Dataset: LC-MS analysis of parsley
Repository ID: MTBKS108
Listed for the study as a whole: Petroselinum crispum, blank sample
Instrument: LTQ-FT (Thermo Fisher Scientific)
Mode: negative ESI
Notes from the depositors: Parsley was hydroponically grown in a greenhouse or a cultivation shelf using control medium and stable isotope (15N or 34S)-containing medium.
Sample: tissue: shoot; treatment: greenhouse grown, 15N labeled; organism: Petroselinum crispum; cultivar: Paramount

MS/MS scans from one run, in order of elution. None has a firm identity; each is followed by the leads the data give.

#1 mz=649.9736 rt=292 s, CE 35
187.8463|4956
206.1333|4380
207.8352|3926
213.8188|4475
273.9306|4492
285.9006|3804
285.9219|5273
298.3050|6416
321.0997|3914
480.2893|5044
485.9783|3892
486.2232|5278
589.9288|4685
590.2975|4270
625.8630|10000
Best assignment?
Likely inorganic or metal-containing ion.

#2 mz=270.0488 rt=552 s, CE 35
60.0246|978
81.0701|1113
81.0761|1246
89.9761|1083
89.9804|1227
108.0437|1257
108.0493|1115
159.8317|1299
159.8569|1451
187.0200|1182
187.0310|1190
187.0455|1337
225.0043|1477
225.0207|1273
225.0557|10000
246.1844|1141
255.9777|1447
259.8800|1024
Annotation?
Best ion formula, uncertain: C15H9O5-. The selected precursor is its M+1 isotope peak.

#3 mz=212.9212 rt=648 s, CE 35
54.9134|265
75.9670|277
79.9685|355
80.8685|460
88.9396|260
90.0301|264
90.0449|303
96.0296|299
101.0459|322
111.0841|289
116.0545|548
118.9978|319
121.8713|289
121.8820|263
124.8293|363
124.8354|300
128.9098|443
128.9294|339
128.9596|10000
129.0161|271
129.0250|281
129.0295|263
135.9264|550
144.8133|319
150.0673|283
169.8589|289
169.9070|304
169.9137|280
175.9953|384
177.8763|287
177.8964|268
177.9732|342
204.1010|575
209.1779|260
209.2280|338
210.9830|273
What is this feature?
Likely inorganic or metal-containing ion.

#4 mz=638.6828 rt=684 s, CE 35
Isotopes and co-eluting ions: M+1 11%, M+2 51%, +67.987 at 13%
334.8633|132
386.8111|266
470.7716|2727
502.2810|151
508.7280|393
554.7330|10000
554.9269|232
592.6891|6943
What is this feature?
Likely inorganic or metal-containing ion.

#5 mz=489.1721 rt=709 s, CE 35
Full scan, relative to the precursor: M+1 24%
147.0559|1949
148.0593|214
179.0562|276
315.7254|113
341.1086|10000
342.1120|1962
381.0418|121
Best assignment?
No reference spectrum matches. Candidate ion formulas, none certain: C20H29N2O12- (85% of fragment height). The first would be C20H30N2O12 as [M-H]-. Assuming C20H29N2O12-: fragments: 341.1086 C12H21O11-, 147.0559 C8H7N2O-.

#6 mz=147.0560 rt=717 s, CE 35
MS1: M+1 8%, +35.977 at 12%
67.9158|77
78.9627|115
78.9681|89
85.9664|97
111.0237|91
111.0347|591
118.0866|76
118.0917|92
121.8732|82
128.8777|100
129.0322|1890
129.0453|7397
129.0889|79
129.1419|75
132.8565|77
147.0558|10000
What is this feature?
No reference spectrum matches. Candidate ion formulas, none certain: C8H7N2O- (32% of fragment height). The first would be C8H8N2O as [M-H]-. Neutral losses: H2O to 129.0453.

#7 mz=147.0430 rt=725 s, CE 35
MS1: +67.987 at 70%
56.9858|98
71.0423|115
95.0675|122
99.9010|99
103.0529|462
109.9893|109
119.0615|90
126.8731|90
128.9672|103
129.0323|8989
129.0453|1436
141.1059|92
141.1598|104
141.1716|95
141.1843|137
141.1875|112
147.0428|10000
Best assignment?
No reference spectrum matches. Formula: undetermined. Neutral losses: H2O to 129.0323.

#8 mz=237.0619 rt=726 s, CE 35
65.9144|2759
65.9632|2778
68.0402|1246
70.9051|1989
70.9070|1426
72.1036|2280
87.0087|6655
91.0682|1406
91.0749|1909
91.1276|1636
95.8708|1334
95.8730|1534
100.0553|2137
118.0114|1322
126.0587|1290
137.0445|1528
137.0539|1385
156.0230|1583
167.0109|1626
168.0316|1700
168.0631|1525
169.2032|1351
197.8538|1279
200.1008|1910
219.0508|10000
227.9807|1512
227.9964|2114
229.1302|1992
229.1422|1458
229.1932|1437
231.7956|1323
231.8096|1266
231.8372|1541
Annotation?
Best ion formula, uncertain: C8H13O8-. Some main peaks are unassigned, so the spectrum may be mixed.

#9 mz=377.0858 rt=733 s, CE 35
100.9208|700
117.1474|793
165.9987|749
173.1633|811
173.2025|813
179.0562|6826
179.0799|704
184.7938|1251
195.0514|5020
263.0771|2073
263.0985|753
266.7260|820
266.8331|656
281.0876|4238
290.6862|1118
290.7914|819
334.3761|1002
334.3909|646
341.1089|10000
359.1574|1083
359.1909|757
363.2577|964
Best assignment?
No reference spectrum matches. Formula: undetermined. Neutral losses: HCl to 341.1089.

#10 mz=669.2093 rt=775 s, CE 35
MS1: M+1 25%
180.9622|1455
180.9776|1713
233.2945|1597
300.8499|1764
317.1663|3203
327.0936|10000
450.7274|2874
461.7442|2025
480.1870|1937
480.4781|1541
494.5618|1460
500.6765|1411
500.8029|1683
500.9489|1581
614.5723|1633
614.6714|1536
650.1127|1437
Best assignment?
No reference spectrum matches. Candidate ion formulas, none certain: C36H33N2O11- (31% of fragment height).

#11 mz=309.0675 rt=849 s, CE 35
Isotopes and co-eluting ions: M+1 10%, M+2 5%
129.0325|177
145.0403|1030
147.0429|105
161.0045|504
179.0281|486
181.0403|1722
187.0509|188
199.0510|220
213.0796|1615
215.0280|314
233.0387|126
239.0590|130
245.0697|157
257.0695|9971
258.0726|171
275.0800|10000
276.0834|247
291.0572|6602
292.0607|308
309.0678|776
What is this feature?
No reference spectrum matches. Candidate ion formulas, none certain: C10H18N2O5PS- (76% of fragment height). Neutral losses: H2O to 291.0572, H2S to 275.0800.

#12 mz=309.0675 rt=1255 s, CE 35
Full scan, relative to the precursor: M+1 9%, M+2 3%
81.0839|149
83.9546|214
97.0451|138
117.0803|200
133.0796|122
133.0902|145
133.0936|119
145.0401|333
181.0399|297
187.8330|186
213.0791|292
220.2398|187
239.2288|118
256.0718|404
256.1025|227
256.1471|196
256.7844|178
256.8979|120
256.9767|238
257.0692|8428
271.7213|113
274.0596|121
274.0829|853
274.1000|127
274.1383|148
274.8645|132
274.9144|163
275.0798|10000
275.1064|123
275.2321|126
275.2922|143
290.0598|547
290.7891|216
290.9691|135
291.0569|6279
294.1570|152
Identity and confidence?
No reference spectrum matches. Candidate ion formulas, none certain: C10H18N2O5PS- (56% of fragment height); C12H13N4O4S- (59% of fragment height). Neutral losses: H2O to 291.0569, H2S to 275.0798.

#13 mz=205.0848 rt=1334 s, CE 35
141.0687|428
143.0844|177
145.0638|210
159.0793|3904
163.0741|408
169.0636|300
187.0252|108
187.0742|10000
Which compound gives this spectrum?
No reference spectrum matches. Formula: undetermined. Neutral losses: H2O to 187.0742, CH2O2 to 159.0793.

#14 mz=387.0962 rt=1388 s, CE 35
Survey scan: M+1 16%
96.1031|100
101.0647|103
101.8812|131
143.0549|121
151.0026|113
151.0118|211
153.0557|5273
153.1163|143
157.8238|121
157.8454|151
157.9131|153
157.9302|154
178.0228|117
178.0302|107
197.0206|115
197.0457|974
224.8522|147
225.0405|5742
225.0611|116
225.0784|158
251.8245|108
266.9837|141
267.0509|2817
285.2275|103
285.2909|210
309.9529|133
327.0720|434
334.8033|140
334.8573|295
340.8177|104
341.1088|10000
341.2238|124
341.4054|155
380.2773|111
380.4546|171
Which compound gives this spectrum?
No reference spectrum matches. Candidate ion formulas, none certain: C13H23O11S- (62% of fragment height).

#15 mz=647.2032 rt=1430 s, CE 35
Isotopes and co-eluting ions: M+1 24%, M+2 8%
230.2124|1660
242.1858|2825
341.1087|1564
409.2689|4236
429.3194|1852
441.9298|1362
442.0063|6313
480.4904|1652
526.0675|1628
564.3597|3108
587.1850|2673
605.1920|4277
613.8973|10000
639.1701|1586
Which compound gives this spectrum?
Best ion formula, uncertain: C24H39O20-. Some main peaks are unassigned, so the spectrum may be mixed.

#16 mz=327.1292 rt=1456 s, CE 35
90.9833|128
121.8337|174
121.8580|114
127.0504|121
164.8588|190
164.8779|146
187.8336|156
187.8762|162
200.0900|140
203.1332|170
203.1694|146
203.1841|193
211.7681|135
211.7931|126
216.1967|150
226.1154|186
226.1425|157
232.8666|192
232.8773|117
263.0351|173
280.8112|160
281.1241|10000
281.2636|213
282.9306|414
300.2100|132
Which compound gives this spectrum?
Best ion formula, uncertain: C12H23O10-.
Assigned peaks: 281.1241 C11H21O8- loss of CH2O2
